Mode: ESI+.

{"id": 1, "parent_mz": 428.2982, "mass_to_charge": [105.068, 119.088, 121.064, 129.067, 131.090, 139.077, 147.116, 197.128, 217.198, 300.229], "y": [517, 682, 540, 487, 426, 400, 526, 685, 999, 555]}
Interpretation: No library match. Formula: undetermined. Fragments with one fitting formula: 147.116 C11H15+. Retention 1.2 min. CE 20.

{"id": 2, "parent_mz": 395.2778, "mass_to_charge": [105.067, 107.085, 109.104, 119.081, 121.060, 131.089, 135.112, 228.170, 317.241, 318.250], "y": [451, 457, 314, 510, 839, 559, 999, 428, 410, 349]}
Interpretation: Best ion formula, uncertain: C23H39O5+. Some main peaks are unassigned, so the spectrum may be mixed. Retention 1.3 min. CE 20.

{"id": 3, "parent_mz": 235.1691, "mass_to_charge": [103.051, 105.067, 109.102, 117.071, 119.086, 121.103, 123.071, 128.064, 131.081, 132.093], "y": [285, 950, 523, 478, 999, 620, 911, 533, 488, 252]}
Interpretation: Ion formula C15H23O2+; adduct and structure open. Some main peaks are unassigned, so the spectrum may be mixed. Retention 1.3 min. CE 20.

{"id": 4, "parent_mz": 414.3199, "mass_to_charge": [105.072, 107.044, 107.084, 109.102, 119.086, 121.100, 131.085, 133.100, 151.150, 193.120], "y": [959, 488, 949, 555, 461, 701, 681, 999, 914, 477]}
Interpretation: Best ion formula, uncertain: C23H44NO5+. Some main peaks are unassigned, so the spectrum may be mixed. Retention 1.6 min. CE 20.

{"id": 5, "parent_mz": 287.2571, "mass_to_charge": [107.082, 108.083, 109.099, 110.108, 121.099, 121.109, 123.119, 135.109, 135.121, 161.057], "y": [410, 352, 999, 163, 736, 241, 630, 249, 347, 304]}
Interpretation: Best ion formula, uncertain: C17H35O3+. Some main peaks are unassigned, so the spectrum may be mixed. Retention 1.6 min. CE 20.

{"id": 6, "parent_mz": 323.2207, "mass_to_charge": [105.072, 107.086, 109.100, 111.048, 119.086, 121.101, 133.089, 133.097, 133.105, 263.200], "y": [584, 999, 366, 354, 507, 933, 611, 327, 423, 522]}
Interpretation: Ion formula C19H31O4+; adduct and structure open. Some main peaks are unassigned, so the spectrum may be mixed. Retention 1.6 min. CE 20.

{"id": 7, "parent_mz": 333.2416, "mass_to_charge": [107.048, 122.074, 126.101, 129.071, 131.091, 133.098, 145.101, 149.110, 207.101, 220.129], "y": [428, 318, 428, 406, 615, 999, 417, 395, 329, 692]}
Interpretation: Ion formula C21H33O3+; adduct and structure open. Some main peaks are unassigned, so the spectrum may be mixed. Retention 1.7 min. CE 20.

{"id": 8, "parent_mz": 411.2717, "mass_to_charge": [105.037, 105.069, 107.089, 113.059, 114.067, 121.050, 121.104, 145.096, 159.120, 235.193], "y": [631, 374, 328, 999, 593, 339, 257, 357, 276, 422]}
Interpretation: Best ion formula, uncertain: C23H39O6+. This scan alone may not settle the call. Some main peaks are unassigned, so the spectrum may be mixed. Retention 1.7 min. CE 20.

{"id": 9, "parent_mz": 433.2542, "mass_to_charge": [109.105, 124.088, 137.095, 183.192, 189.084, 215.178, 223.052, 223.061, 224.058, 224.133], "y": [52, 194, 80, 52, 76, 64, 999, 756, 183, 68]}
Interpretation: Best ion formula, uncertain: C23H38NaO6+. Another ion of the same compound would help confirm this. Retention 1.7 min. CE 20.

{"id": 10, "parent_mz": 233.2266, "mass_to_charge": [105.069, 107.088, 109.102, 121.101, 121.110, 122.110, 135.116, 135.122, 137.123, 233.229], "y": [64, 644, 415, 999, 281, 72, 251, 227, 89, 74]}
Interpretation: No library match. Formula: undetermined. Fragments with one fitting formula: 109.102 C8H13+, 105.069 C8H9+. Retention 1.9 min. CE 20.

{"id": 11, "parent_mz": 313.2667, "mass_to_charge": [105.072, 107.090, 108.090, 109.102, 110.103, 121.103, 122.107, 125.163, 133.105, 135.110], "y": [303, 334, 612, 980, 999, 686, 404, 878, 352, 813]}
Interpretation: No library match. Formula: undetermined. Fragments with one fitting formula: 109.102 C8H13+. Retention 1.9 min. CE 20.

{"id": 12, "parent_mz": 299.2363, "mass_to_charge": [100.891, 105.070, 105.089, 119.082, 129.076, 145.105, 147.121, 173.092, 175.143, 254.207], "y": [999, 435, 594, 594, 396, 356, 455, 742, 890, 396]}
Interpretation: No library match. Formula: undetermined. Fragments with one fitting formula: 105.070 C8H9+. Retention 2.0 min. CE 20.

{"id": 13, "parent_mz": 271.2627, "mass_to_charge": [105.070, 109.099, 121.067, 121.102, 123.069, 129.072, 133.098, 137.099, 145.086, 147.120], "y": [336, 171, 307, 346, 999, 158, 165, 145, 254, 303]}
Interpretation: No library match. Formula: undetermined. Retention 2.0 min. CE 20.

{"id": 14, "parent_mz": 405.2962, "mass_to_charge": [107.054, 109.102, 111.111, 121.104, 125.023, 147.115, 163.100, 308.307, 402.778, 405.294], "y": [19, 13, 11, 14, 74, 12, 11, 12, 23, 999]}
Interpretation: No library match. Formula: undetermined. Fragments with one fitting formula: 109.102 C8H13+. Retention 2.8 min. CE 20.

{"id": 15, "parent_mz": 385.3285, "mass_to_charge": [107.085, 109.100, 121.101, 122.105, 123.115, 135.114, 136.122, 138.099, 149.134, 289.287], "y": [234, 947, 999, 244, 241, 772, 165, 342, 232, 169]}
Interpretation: Best ion formula, uncertain: C23H45O4+. Retention 2.8 min. CE 20.

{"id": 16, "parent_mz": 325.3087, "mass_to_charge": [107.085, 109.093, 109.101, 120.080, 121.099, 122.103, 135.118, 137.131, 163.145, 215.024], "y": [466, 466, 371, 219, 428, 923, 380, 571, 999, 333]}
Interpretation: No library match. Formula: undetermined. Fragments with one fitting formula: 109.101 C8H13+, 107.085 C8H11+. Retention 2.9 min. CE 20.

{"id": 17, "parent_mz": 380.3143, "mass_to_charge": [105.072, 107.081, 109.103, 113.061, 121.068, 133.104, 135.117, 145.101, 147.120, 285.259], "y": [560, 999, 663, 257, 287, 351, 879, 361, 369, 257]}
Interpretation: Best ion formula, uncertain: C23H42NO3+. Some main peaks are unassigned, so the spectrum may be mixed. Retention 2.9 min. CE 20.

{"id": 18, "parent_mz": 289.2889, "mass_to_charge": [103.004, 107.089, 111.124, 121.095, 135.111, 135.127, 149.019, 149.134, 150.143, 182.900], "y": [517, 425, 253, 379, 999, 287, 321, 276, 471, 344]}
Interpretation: Best ion formula, uncertain: C21H37+. Some main peaks are unassigned, so the spectrum may be mixed. Retention 3.0 min. CE 20.

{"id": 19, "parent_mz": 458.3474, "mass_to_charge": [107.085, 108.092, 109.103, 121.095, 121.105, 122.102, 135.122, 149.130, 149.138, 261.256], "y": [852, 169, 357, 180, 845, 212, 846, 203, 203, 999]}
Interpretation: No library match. Formula: undetermined. Fragments with one fitting formula: 107.085 C8H11+. Retention 3.0 min. CE 20.

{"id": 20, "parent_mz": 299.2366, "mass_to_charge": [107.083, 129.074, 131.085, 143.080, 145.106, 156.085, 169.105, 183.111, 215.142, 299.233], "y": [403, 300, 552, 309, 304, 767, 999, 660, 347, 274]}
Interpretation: Best ion formula, uncertain: C21H31O+. Another ion of the same compound would help confirm this. Some main peaks are unassigned, so the spectrum may be mixed. Retention 3.1 min. CE 20.

{"id": 21, "parent_mz": 402.3550, "mass_to_charge": [107.087, 121.102, 307.298, 308.302, 325.287, 325.304, 326.308], "y": [47, 127, 999, 182, 84, 342, 242], "label": ["", "", "C21H39O+", "", "", "", ""]}
Interpretation: Best ion formula, uncertain: C23H48NO4+. This scan alone may not settle the call. Retention 3.1 min. CE 20.

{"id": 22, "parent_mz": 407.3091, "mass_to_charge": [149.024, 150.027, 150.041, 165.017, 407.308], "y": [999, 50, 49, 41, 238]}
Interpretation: Best ion formula, uncertain: C23H44NaO4+. Another ion of the same compound would help confirm this. Retention 3.2 min. CE 20.

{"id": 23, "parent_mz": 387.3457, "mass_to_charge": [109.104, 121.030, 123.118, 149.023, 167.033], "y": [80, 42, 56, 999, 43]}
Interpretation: Best ion formula, uncertain: C23H47O4+. Retention 3.2 min. CE 20.

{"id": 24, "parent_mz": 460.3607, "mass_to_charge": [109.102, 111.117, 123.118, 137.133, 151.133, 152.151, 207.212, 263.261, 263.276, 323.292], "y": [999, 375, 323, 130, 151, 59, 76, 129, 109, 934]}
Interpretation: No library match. Formula: undetermined. Fragments with one fitting formula: 137.133 C10H17+, 111.117 C8H15+. Retention 3.2 min. CE 20.

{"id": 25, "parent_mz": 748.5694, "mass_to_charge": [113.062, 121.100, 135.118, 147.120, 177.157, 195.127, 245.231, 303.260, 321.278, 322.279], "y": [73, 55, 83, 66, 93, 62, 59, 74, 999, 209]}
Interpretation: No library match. Formula: undetermined. Retention 3.7 min. CE 20.

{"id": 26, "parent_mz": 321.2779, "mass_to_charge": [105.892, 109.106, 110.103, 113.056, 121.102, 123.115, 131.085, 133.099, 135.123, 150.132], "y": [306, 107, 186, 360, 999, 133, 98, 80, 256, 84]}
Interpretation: Best ion formula, uncertain: C21H37O2+. Some main peaks are unassigned, so the spectrum may be mixed. Retention 3.7 min. CE 20.

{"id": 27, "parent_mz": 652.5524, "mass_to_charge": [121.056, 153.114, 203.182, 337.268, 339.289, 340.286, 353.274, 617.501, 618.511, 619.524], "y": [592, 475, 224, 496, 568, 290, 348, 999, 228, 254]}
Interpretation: Best ion formula, uncertain: C39H74NO6+. This scan alone may not settle the call. Retention 4.3 min. CE 20.

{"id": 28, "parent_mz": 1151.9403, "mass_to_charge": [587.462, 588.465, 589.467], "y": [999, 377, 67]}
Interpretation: Ion formula C70H128NaO10+; adduct and structure open. Another ion of the same compound would help confirm this. Some main peaks are unassigned, so the spectrum may be mixed. Retention 4.7 min. CE 20.

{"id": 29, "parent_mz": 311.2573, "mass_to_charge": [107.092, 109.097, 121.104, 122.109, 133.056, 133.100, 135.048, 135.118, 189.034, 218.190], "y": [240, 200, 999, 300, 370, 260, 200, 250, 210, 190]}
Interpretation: Best ion formula, uncertain: C19H35O3+. Some main peaks are unassigned, so the spectrum may be mixed. Retention 4.7 min. CE 20.

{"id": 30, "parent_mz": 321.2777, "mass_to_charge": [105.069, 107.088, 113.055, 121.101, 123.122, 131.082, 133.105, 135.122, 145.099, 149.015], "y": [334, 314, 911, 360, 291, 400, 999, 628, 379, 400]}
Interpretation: Best ion formula, uncertain: C21H37O2+. Some main peaks are unassigned, so the spectrum may be mixed. Retention 4.9 min. CE 20.

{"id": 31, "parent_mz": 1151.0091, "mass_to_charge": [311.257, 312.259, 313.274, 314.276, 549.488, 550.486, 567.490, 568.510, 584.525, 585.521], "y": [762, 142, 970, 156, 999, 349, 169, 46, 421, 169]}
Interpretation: Ion formula C70H136NO10+; adduct and structure open. Another ion of the same compound would help confirm this. Some main peaks are unassigned, so the spectrum may be mixed. Retention 5.0 min. CE 20.

{"id": 32, "parent_mz": 567.4978, "mass_to_charge": [109.103, 219.212, 237.232, 257.253, 311.257, 312.261, 313.273, 314.267, 549.484, 550.479], "y": [213, 143, 112, 168, 899, 430, 999, 168, 408, 108], "label": ["", "C16H27+", "", "", "C19H35O3+", "", "C19H37O3+", "", "", ""]}
Interpretation: Best ion formula, uncertain: C35H67O5+. Retention 5.0 min. CE 20.

{"id": 33, "parent_mz": 624.5173, "mass_to_charge": [121.102, 135.118, 237.221, 353.268, 354.270, 547.474, 548.474], "y": [51, 46, 85, 999, 209, 189, 46], "label": ["", "", "C16H29O+", "C21H37O4+", "", "C35H63O4+", ""]}
Interpretation: Best ion formula, uncertain: C37H70NO6+. Retention 5.1 min. CE 20.

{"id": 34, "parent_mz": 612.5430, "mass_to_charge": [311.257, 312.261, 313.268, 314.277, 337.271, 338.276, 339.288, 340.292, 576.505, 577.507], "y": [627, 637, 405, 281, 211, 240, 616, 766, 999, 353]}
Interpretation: Best ion formula, uncertain: C37H72NO5+. The selected precursor is its M+2 isotope peak. Retention 5.1 min. CE 20.

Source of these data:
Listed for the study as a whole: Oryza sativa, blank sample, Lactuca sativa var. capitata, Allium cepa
Mass spectrometer: Waters Xevo G2 Q-Tof
This injection: tissue: fruit storage parenchyma(fruit flesh); organism: Persea americana
Data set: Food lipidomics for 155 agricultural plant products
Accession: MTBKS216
